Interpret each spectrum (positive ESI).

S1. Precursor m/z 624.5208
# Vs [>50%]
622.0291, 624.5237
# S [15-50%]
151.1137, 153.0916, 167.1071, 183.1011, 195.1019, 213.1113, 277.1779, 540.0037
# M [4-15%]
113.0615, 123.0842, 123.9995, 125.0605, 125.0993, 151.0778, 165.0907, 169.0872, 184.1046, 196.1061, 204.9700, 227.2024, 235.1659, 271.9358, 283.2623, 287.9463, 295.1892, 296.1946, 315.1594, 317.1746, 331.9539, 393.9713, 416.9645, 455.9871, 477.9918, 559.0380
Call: Tentative composition C37H70NO6+. This scan alone may not settle the call. Retention time: 562 s.

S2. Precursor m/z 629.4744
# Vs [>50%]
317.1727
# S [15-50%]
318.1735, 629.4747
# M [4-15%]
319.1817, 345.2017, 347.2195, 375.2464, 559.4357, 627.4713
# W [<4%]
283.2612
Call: Tentatively CCCCCCCCCCCCCCC(O)C1CCC(C2CCC(C(O)CCCCCCCCC3=CC(C)OC3=O)O2)O1 or a related isomer (C37H66O6, [M+Na]+). Class: Fatty Acyls. This ion alone may not settle the call. Retention time: 565 s.
Peaks: 317.1727 = C17H26NaO4+ | 345.2017 = C19H30NaO4+ | 629.4747 = C37H66NaO6+ precursor

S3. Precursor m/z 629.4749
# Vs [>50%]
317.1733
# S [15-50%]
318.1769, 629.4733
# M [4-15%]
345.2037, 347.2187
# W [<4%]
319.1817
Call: Tentative composition C37H66NaO6+. This ion alone may not settle the call. Retention time: 569 s.
Peaks: 345.2037 = C19H30NaO4+ | 347.2187 = C19H32NaO4+

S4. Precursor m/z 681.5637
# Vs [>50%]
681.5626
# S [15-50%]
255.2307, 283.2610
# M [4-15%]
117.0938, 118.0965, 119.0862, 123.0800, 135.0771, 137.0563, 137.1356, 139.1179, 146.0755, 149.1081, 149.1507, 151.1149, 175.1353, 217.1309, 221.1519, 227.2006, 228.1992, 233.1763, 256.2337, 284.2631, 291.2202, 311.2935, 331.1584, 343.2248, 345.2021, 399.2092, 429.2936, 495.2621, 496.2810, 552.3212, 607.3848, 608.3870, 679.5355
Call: Low-mass fragments fit 119.0862 C9H11+, 118.0965 C4H12N3O+. No formula scored well. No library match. Retention time: 582 s.

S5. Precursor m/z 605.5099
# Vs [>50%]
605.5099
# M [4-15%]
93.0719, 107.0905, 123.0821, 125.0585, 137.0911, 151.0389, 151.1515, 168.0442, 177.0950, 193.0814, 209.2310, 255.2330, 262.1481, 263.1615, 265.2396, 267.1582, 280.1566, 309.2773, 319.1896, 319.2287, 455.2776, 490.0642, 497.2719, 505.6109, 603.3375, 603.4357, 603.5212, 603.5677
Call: Tentative composition C36H70NaO5+. This ion alone may not settle the call. Retention time: 585 s.

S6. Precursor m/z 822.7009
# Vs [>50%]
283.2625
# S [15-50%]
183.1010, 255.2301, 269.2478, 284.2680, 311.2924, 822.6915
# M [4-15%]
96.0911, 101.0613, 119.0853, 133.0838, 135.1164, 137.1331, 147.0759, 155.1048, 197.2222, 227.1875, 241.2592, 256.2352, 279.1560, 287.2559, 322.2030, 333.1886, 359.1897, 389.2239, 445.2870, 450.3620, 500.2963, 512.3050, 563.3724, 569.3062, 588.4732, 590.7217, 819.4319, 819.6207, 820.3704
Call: Low-mass fragments fit 147.0759 C5H11N2O3+, 137.1331 C10H17+, 135.1164 C10H15+, 119.0853 C9H11+. No formula scored well. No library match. Retention time: 585 s.

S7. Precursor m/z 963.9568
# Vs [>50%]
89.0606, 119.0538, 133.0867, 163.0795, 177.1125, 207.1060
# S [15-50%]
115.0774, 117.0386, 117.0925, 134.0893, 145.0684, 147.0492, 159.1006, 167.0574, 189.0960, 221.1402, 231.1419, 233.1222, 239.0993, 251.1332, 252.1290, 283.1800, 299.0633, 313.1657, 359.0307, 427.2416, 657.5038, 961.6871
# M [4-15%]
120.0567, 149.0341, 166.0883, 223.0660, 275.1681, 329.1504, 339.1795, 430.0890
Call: Low-mass fragments fit 133.0867 C6H13O3+, 89.0606 C4H9O2+. No formula scored well. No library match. Retention time: 590 s.

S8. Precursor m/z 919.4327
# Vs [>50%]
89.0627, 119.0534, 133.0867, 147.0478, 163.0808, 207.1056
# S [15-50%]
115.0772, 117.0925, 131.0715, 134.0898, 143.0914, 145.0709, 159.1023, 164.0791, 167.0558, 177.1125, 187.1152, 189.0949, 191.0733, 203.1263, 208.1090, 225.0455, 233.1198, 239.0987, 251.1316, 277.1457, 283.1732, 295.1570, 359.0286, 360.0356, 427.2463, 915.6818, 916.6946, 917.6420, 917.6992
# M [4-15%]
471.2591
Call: Low-mass fragments fit 159.1023 C8H15O3+, 133.0867 C6H13O3+. No formula scored well. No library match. Retention time: 591 s.

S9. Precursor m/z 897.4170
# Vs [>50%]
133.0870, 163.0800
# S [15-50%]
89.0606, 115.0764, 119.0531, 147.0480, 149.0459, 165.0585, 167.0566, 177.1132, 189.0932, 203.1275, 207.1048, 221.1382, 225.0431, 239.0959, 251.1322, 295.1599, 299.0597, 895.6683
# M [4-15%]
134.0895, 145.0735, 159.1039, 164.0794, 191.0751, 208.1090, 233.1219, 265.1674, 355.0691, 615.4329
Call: Low-mass fragments fit 133.0870 C6H13O3+, 115.0764 C6H11O2+, 89.0606 C4H9O2+. No formula scored well. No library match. Retention time: 591 s.

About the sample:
Organism: Homo sapiens
Instrument: maXis
Study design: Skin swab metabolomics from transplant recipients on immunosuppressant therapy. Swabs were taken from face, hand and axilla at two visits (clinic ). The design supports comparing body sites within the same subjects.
Material: face skin swab
Extract: methanol 100%
Treatment: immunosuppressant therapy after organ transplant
Side: Right
Clinical group: transplant recipients, chronic illness
Method: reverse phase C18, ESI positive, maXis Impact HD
Time: lab visit
Dataset: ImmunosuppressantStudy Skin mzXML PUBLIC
